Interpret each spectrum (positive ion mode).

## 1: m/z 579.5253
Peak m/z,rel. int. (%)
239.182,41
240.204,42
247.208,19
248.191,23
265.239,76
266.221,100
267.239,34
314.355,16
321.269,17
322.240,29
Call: Ion formula probably C37H69O4+. What was isolated is the M+2 isotope of that ion. Retention 70.7 min.

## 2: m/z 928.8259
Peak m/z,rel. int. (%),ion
95.085,31,C7H11+
97.101,12,C7H13+
109.101,21,C8H13+
121.101,15,C9H13+
135.117,15,C10H15+
265.252,21,C18H33O+
601.518,27,C39H69O4+
603.533,46,C39H71O4+
629.549,100,C41H73O4+
631.564,26,C41H75O4+
Call: Ion formula probably C59H110NO6+. Retention 70.7 min.

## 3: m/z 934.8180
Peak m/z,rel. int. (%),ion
100.112,30,
109.101,28,C8H13+
283.261,43,
311.293,100,C20H39O2+
602.529,27,C42H68NO+
604.508,28,C41H66NO2+
623.511,27,
630.558,38,C44H72NO+
651.524,35,C42H69NO4+•
652.540,69,C43H72O4+•
Call: Ion formula probably C61H108NO5+. A better scan would help confirm this. Retention 70.9 min.

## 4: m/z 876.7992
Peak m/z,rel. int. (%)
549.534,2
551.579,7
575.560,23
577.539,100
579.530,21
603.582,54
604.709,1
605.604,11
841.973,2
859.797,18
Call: Ion formula probably C55H106NO6+. A better scan would help confirm this. Retention 70.9 min.

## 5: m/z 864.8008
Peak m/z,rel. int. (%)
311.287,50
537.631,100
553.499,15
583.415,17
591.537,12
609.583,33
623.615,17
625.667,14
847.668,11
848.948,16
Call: Ion formula probably C54H106NO6+. Retention 70.9 min.

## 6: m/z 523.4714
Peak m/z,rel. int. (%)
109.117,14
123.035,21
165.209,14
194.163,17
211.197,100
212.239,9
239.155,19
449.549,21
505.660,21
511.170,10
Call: Ion formula C33H63O4+; adduct and structure open. A better scan would help confirm this. Retention 71.0 min.

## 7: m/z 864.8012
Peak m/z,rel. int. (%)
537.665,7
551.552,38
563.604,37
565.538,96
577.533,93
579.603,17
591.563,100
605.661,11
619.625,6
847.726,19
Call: Ion formula C54H106NO6+; adduct and structure open. A better scan would help confirm this. Retention 71.0 min.

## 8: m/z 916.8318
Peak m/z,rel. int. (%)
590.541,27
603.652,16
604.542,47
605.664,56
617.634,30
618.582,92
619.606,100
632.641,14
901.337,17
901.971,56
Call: Ion formula probably C58H110NO6+. Retention 71.0 min.

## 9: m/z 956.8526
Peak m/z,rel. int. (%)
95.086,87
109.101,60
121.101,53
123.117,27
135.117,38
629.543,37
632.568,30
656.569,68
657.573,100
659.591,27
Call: Ion formula probably C61H112NO6+. Class: Glycerolipids. What was isolated is the M+2 isotope of that ion. Retention 71.0 min.

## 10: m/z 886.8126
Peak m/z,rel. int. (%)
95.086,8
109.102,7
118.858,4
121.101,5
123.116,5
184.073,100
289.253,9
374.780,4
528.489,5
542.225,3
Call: Fragments with one fitting formula: 109.102 C8H13+, 95.086 C7H11+. Retention 71.1 min.

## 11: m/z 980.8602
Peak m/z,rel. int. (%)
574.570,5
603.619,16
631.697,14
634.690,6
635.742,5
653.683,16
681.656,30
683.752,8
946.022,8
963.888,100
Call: Ion formula C63H114NO6+; adduct and structure open. A better scan would help confirm this. Retention 71.1 min.

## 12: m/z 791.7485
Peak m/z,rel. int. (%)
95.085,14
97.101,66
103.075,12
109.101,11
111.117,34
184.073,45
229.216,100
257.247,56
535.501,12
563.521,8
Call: Fragments with one fitting formula: 111.117 C8H15+, 109.101 C8H13+, 97.101 C7H13+, 95.085 C7H11+. Retention 71.1 min.

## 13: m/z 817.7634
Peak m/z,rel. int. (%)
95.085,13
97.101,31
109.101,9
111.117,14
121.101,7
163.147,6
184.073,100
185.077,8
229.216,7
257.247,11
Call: Fragments with one fitting formula: 163.147 C12H19+, 121.101 C9H13+, 111.117 C8H15+, 109.101 C8H13+, 97.101 C7H13+, 95.085 C7H11+. Retention 71.2 min.

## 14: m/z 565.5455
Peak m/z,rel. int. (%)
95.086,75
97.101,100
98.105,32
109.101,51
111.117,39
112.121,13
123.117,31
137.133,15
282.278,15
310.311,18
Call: Candidate ion formulas, none certain: C39H69N2+, score 0.22. Fragments with one fitting formula: 137.133 C10H17+, 123.117 C9H15+, 111.117 C8H15+, 109.101 C8H13+, 97.101 C7H13+, 95.086 C7H11+. Retention 71.2 min.

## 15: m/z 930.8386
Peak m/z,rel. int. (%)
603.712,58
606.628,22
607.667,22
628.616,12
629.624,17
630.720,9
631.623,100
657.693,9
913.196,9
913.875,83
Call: Ion formula probably C59H110NO6+. What was isolated is the M+2 isotope of that ion. Retention 71.3 min.

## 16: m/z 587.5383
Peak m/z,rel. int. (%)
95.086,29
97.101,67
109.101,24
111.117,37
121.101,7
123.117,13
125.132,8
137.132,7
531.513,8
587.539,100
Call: Candidate ion formulas, none certain: C39H71O3+, score 0.84. Top candidate: [M+H]+ of C39H70O3. Assuming C39H71O3+: assigned ions: 531.513 C36H67O2+, 137.132 C10H17+, 125.132 C9H17+, 123.117 C9H15+, 121.101 C9H13+, 111.117 C8H15+, 109.101 C8H13+, 97.101 C7H13+, 95.086 C7H11+. Retention 71.3 min.

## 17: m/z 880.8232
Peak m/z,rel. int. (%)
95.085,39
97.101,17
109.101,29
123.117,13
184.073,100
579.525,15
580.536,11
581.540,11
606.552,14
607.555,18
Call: Fragments with one fitting formula: 123.117 C9H15+, 109.101 C8H13+, 97.101 C7H13+, 95.085 C7H11+. Retention 71.3 min.

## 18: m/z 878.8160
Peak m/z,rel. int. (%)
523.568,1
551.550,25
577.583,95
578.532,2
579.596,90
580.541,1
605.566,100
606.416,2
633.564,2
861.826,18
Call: Ion formula C55H108NO6+; adduct and structure open. A better scan would help confirm this. Retention 71.3 min.

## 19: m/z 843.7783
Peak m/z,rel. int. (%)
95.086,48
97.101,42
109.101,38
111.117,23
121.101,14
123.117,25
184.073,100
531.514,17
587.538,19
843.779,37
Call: Fragments with one fitting formula: 123.117 C9H15+, 121.101 C9H13+, 111.117 C8H15+, 109.101 C8H13+, 97.101 C7H13+, 95.086 C7H11+. Retention 71.3 min.

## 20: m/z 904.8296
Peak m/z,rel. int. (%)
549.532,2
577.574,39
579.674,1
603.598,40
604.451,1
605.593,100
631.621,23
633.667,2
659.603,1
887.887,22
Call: Ion formula C57H110NO6+; adduct and structure open. A better scan would help confirm this. Retention 71.4 min.

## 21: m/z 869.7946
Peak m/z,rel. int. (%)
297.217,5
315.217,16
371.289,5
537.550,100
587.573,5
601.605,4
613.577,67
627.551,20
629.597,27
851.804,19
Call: Ion formula C57H105O5+; adduct and structure open. A better scan would help confirm this. Retention 71.7 min.

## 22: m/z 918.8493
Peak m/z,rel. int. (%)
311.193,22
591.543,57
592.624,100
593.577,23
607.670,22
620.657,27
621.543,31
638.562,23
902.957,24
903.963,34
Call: Ion formula C58H112NO6+; adduct and structure open. Retention 71.7 min.

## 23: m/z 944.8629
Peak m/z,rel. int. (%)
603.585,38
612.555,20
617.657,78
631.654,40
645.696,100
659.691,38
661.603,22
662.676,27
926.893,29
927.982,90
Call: Ion formula probably C60H114NO6+. Retention 71.7 min.

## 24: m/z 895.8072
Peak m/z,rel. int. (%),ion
315.179,24,C16H27O6+
563.541,100,C37H71O3+
565.676,25,
613.591,38,
627.643,9,C44H83O+
639.601,30,C39H79N2O4+
653.684,43,C46H87N+•
655.694,26,
877.953,28,
878.931,11,
Call: Ion formula probably C54H107N2O7+. This ion alone may not settle the call. Retention 71.7 min.

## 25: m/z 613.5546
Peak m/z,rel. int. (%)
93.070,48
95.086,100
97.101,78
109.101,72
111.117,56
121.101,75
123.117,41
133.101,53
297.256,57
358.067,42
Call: Candidate ion formulas, none certain: C41H73O3+, score 0.80. Top candidate: [M+H]+ of C41H72O3. Assuming C41H73O3+: fragment formulas: 297.256 C22H33+, 133.101 C10H13+, 123.117 C9H15+, 121.101 C9H13+, 111.117 C8H15+, 109.101 C8H13+, 97.101 C7H13+, 95.086 C7H11+, 93.070 C7H9+. Retention 71.7 min.

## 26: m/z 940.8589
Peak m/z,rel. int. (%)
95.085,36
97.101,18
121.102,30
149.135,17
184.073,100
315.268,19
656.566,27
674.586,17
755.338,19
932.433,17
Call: Fragments with one fitting formula: 97.101 C7H13+, 95.085 C7H11+. Retention 71.8 min.

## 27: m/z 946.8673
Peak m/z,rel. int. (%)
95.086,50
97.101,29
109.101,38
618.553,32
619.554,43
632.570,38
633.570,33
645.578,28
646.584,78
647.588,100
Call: Ion formula probably C60H114NO6+. What was isolated is the M+2 isotope of that ion. Retention 71.8 min.

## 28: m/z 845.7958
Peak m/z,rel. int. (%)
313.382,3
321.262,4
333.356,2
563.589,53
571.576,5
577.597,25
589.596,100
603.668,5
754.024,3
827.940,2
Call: Ion formula probably C55H105O5+. A better scan would help confirm this. Retention 71.8 min.

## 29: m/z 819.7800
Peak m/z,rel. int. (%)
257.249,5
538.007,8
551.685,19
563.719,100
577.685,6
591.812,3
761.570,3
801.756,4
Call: Ion formula C53H103O5+; adduct and structure open. A better scan would help confirm this. Some main peaks are unassigned, so the spectrum may be mixed. Retention 71.8 min.

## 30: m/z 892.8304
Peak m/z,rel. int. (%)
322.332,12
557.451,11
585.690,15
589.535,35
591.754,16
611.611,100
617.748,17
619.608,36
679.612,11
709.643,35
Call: Ion formula probably C56H110NO6+. Retention 71.9 min.

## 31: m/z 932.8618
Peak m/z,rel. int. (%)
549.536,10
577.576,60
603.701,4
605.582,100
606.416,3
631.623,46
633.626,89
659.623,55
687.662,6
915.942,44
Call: Ion formula probably C59H114NO6+. Retention 72.0 min.

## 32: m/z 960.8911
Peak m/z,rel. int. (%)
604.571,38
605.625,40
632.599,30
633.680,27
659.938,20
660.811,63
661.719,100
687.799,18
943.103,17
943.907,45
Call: Ion formula probably C61H116NO6+. What was isolated is the M+2 isotope of that ion. Retention 72.0 min.

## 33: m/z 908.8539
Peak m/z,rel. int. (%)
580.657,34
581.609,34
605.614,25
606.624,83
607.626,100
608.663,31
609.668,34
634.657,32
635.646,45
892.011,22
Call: Ion formula probably C57H112NO6+. What was isolated is the M+2 isotope of that ion. Retention 72.0 min.

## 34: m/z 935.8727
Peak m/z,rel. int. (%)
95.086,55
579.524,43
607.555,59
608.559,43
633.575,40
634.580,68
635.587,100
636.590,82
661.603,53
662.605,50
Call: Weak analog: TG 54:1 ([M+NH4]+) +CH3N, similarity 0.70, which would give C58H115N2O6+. Fragments with one fitting formula: 95.086 C7H11+. Retention 72.0 min.

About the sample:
Organism or sample type: Homo sapiens
MS platform: LTQ Orbitrap Velos
Preparation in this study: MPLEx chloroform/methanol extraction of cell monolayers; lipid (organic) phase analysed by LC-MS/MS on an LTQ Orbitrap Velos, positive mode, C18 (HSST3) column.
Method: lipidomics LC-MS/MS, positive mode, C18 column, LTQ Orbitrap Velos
Treatment: pandemic H1N1 influenza virus (Cal04)
Extract: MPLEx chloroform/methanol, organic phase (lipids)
Strain: Calu-3
Time: 36 h
Material: cultured lung cells, lipid extract
Title: Human Calu-3 cell lipidome response to H1N1
Accession: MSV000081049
